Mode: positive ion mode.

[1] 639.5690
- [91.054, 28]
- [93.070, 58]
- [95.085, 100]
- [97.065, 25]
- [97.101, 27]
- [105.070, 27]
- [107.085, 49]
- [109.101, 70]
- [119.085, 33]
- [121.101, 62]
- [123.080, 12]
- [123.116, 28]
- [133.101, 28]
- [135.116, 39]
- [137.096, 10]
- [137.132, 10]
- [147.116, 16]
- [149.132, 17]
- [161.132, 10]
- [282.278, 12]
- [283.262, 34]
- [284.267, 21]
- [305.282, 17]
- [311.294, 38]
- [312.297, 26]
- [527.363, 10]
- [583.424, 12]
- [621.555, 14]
Ion formula probably C43H75O3+. Eluted at 60.5 min.
Peak formulas, by exact mass: 91.054 = C7H7+; 93.070 = C7H9+; 95.085 = C7H11+; 97.065 = C6H9O+; 97.101 = C7H13+; 105.070 = C8H9+; 107.085 = C8H11+; 109.101 = C8H13+; 119.085 = C9H11+; 121.101 = C9H13+; 123.080 = C8H11O+; 123.116 = C9H15+; 133.101 = C10H13+; 135.116 = C10H15+; 137.096 = C9H13O+; 137.132 = C10H17+; 147.116 = C11H15+; 149.132 = C11H17+; 161.132 = C12H17+; 283.262 = C18H35O2+; 305.282 = C21H37O+; 311.294 = C20H39O2+

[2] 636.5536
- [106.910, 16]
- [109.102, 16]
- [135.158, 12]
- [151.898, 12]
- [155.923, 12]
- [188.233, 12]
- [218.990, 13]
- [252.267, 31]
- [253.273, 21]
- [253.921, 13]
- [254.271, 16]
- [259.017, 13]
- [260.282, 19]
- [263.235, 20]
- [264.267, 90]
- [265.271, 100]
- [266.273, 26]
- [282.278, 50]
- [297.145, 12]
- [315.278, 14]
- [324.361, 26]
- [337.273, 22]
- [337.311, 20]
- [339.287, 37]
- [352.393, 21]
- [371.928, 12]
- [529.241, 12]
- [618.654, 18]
Ion formula probably C39H74NO5+. Eluted at 60.8 min.

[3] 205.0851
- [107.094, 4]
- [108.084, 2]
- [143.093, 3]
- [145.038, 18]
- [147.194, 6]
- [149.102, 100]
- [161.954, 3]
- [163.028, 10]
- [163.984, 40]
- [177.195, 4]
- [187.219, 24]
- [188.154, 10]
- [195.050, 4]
Ion formula probably C12H13O3+. A better scan would help confirm this. Some main peaks are unassigned, so the spectrum may be mixed. Eluted at 60.6 min.

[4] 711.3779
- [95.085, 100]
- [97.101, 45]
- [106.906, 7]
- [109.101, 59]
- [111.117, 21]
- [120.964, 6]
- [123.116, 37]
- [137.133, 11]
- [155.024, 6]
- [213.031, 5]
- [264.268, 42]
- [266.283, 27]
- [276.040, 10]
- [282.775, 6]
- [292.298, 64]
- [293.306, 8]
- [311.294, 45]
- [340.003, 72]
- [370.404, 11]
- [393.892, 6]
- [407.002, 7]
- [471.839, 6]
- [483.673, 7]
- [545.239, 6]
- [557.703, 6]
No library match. No confident formula. Low-mass fragments fit 137.133 C10H17+, 123.116 C9H15+, 111.117 C8H15+, 109.101 C8H13+, 97.101 C7H13+, 95.085 C7H11+. Eluted at 61.8 min.

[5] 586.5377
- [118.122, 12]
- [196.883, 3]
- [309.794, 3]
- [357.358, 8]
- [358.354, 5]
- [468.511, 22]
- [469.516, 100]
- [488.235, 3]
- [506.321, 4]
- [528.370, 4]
Ion formula probably C35H72NO5+. A better scan would help confirm this. Eluted at 61.8 min.

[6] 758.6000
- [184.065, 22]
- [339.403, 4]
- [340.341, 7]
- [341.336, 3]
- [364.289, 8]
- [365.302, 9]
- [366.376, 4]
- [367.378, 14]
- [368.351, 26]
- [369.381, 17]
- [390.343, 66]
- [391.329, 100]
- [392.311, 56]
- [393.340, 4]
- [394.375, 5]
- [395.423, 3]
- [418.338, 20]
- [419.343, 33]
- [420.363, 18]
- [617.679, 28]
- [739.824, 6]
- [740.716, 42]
Ion formula probably C43H85NO7P+. A better scan would help confirm this. Eluted at 61.4 min.

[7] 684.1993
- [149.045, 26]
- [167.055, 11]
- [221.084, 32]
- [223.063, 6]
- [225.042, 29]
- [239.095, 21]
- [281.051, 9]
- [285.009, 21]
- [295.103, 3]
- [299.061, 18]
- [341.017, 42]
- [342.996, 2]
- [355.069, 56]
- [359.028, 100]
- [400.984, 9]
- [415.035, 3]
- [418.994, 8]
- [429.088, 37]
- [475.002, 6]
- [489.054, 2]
Reads as siloxane background ion. Eluted at 61.9 min.

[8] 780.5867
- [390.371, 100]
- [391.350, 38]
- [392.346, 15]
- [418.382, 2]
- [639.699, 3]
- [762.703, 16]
Ion formula probably C45H83NO7P+. Eluted at 60.8 min.
Peak formulas, by exact mass: 390.371 = C26H48NO+

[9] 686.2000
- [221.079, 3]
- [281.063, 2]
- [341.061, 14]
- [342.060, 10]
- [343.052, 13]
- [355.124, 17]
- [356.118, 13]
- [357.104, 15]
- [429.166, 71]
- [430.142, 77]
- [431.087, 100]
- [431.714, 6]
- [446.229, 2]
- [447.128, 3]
Reads as siloxane background ion. A better scan would help confirm this. Eluted at 61.9 min.

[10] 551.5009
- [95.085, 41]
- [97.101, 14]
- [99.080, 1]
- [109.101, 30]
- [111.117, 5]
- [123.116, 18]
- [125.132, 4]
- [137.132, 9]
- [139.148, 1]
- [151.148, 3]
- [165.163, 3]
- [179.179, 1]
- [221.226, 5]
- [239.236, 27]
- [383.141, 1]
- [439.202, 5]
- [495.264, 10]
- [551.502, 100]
Composition C35H67O4+; not identified further. Likely class: Glycerolipids. Eluted at 61.8 min.
Peak formulas, by exact mass: 95.085 = C7H11+; 97.101 = C7H13+; 109.101 = C8H13+; 111.117 = C8H15+; 123.116 = C9H15+; 125.132 = C9H17+; 137.132 = C10H17+; 151.148 = C11H19+; 165.163 = C12H21+; 221.226 = C16H29+; 239.236 = C16H31O+; 551.502 = precursor

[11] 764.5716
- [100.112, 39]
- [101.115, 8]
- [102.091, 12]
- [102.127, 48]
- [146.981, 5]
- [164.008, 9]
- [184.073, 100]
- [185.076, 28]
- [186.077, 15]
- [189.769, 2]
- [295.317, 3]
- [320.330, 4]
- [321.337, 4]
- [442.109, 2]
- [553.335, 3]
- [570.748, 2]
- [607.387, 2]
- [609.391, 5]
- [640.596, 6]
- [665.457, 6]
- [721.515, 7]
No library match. No confident formula. Low-mass fragments fit 102.127 C6H16N+, 102.091 C5H12NO+, 100.112 C6H14N+. Eluted at 61.1 min.

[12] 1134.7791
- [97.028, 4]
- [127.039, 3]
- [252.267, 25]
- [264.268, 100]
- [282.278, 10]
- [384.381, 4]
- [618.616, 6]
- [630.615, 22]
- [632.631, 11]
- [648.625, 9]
[M+H]+ of C60H111NO18; a weak lead is iGb3Cer d18:1/24:1, CCCCCCCCC=CCCCCCCCCCCCCCC(=O)NC(COC1OC(CO)C(OC2OC(CO)C(O)C(OC3OC(CO)C(O)C(O)C3O)C2O)C(O)C1O)C(O)C=CCCCCCCCCCCCCC or something close to it. Likely class: Sphingolipids. Eluted at 61.9 min.
Peak formulas, by exact mass: 252.267 = C17H34N+; 264.268 = C18H34N+; 282.278 = C18H36NO+; 384.381 = C24H50NO2+; 630.615 = C42H80NO2+; 632.631 = C42H82NO2+; 648.625 = C42H82NO3+
Possible structures for C60H111NO18 [M+H]+ (probability): 0.30 CCCCCCCCC=CCCCCCCCCCCCCCC(=O)NC(COC1OC(CO)C(OC2OC(CO)C(OC3OC(CO)C(O)C(O)C3O)C(O)C2O)C(O)C1O)C(O)C=CCCCCCCCCCCCCC; 0.22 iGb3Cer d18:1/24:1, CCCCCCCCC=CCCCCCCCCCCCCCC(=O)NC(COC1OC(CO)C(OC2OC(CO)C(O)C(OC3OC(CO)C(O)C(O)C3O)C2O)C(O)C1O)C(O)C=CCCCCCCCCCCCCC; 0.48 something else

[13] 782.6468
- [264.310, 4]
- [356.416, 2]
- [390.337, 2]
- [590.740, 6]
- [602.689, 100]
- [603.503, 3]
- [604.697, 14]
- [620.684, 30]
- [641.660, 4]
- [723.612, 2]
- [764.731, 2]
Composition C46H88NO8+; not identified further. A better scan would help confirm this. Some main peaks are unassigned, so the spectrum may be mixed. Eluted at 61.4 min.

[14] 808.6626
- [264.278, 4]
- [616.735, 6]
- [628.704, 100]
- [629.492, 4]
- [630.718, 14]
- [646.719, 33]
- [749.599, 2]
Composition C48H90NO8+; not identified further. A better scan would help confirm this. Some main peaks are unassigned, so the spectrum may be mixed. Eluted at 61.4 min.

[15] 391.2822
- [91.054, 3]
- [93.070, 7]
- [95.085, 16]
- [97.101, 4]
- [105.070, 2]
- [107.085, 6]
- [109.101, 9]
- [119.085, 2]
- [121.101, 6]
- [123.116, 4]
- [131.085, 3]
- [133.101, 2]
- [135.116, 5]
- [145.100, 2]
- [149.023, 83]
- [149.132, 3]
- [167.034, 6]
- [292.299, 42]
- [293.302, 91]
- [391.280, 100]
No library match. No confident formula. Low-mass fragments fit 135.116 C10H15+, 121.101 C9H13+, 109.101 C8H13+, 107.085 C8H11+, 95.085 C7H11+, 93.070 C7H9+. Eluted at 61.4 min.

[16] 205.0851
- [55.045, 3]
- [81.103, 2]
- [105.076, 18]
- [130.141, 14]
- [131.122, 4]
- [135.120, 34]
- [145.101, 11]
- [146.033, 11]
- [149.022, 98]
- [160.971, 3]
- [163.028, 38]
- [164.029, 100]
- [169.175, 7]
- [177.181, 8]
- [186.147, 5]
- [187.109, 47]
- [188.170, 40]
Ion formula probably C12H13O3+. The call may need more than this one scan. Some main peaks are unassigned, so the spectrum may be mixed. Eluted at 61.6 min.

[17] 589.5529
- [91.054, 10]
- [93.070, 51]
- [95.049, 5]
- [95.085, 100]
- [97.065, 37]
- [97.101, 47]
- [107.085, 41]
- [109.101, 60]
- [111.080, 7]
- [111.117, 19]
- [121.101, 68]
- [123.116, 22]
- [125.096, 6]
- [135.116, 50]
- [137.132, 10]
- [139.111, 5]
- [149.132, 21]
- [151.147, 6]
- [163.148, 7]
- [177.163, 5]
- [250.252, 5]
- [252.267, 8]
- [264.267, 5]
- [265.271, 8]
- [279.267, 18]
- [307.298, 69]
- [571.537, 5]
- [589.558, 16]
Ion C39H73O3+, likely [M+H]+ of C39H72O3; structure open. Eluted at 61.2 min.
Peak formulas, by exact mass: 91.054 = C7H7+; 93.070 = C7H9+; 95.049 = C6H7O+; 95.085 = C7H11+; 97.065 = C6H9O+; 97.101 = C7H13+; 107.085 = C8H11+; 109.101 = C8H13+; 111.080 = C7H11O+; 111.117 = C8H15+; 121.101 = C9H13+; 123.116 = C9H15+; 125.096 = C8H13O+; 135.116 = C10H15+; 137.132 = C10H17+; 139.111 = C9H15O+; 149.132 = C11H17+; 163.148 = C12H19+; 177.163 = C13H21+; 279.267 = C19H35O+; 307.298 = C21H39O+; 589.558 = precursor

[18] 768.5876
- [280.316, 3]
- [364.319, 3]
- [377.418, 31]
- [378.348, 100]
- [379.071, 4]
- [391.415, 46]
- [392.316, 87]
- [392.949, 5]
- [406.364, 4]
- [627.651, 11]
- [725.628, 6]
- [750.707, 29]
Tentatively the lipid PC 36:2 (C44H84NO8P, [M+H-H2O]+). Eluted at 61.5 min.
Peak formulas, by exact mass: 392.316 = C24H42NO3+

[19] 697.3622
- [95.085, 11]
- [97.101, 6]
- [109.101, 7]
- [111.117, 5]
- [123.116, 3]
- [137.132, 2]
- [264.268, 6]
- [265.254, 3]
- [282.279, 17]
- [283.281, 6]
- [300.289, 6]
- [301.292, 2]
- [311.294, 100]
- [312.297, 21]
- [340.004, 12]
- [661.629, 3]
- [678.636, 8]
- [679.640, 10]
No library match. No confident formula. Low-mass fragments fit 109.101 C8H13+, 97.101 C7H13+, 95.085 C7H11+. Eluted at 61.6 min.

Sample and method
Source: Homo sapiens
Mass spectrometer: LTQ Orbitrap Velos
Study design: Primary human airway epithelial cells were infected with icMERS-CoV or mock-infected and collected over a time course (0 to 48 h) for lipidomics. The design allows comparison of infected versus mock cells at matched time points.
Treatment: mock infection
Material: primary human airway epithelial cells
Time: 48 h
Extract: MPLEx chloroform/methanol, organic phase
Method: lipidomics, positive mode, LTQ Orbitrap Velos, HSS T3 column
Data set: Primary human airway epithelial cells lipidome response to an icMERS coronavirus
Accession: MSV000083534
